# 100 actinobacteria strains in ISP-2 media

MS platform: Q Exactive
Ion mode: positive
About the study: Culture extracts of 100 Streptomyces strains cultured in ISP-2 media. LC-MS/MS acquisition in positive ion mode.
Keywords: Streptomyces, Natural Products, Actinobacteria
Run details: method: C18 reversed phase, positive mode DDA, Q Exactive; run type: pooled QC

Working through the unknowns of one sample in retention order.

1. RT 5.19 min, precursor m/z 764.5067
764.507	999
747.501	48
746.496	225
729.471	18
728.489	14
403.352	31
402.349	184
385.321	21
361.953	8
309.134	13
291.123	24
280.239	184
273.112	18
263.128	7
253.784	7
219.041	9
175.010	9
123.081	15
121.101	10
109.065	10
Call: Precursor loses H2O to 746.496. Fragments with one fitting formula: 123.081 C8H11O+.

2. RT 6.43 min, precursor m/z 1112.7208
1112.721	999 [C58H102N3O17+ precursor]
1095.716	134
1094.712	458 [C58H100N3O16+ (loss of H2O)]
1077.702	110
1076.701	291 [C58H98N3O15+ (loss of 2 H2O)]
1069.734	247
1068.732	861 [C57H102N3O15+ (loss of CO2)]
1059.695	50
1058.690	214 [C58H96N3O14+ (loss of 3 H2O)]
1051.725	122
1050.721	421 [C57H100N3O14+ (loss of CH2O3)]
1040.675	51
1033.716	62
1032.709	183 [C57H98N3O13+ (loss of CH4O4)]
1015.704	56
1014.698	194
1009.714	32
1008.710	91 [C55H98N3O13+ (loss of C3H4O4)]
996.695	44 [C50H98N3O16+ (loss of C8H4O)]
990.704	47
972.688	95
954.677	118
936.665	63 [C49H94NO15+ (loss of C9H8N2O2)]
746.571	36
372.338	82 [C24H42N3+]
Call: Best ion formula, uncertain: C58H102N3O17+. This ion alone may not settle the call. Confidence 0.59.

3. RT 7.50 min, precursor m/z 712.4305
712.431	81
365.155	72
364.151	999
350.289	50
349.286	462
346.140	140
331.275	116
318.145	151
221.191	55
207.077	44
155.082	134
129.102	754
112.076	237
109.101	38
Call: Fragments with one fitting formula: 155.082 C7H11N2O2+, 129.102 C6H13N2O+, 112.076 C6H10NO+.

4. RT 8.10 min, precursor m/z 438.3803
397.184	33
309.132	32
267.121	44
240.154	48
239.149	874 [C10H23O6+ (loss of C13H29N)]
237.110	49
223.094	34
209.079	101
195.123	94 [C8H19O5+]
195.099	53
193.084	60
181.084	34
177.112	130
177.089	43
151.097	88 [C6H15O4+]
137.058	58
133.086	999
130.086	32
123.117	63 [C9H15+]
123.080	96 [C8H11O+]
123.042	146
121.101	46 [C9H13+]
115.075	53 [C6H11O2+]
113.060	42 [C6H9O2+]
111.081	37
109.101	71 [C8H13+]
109.065	41 [C7H9O+]
101.060	61 [C5H9O2+]
Call: C23H52NO6+; most likely C23H48O6 as [M+NH4]+. No structure assigned. Likely class: Organooxygen compounds. Confidence 0.88.
Ranked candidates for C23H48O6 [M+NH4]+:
  0.13 2-[2-[2-[2-(2-tridecoxyethoxy)ethoxy]ethoxy]ethoxy]ethanol, CCCCCCCCCCCCCOCCOCCOCCOCCOCCO
  0.12 CCCCCCCCCCCC(C)OCCOCCOCCOCCOCCO (in silico)
  0.75 none of these

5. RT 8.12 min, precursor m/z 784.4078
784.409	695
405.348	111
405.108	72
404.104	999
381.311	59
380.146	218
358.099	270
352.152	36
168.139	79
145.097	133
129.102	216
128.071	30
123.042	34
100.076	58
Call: Fragments with one fitting formula: 168.139 C10H18NO+, 145.097 C6H13N2O2+, 129.102 C6H13N2O+, 100.076 C5H10NO+.

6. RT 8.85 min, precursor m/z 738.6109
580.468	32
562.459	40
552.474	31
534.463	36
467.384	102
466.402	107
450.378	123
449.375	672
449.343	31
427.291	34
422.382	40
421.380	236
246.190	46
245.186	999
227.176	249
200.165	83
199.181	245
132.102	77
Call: Fragments with one fitting formula: 132.102 C6H14NO2+.
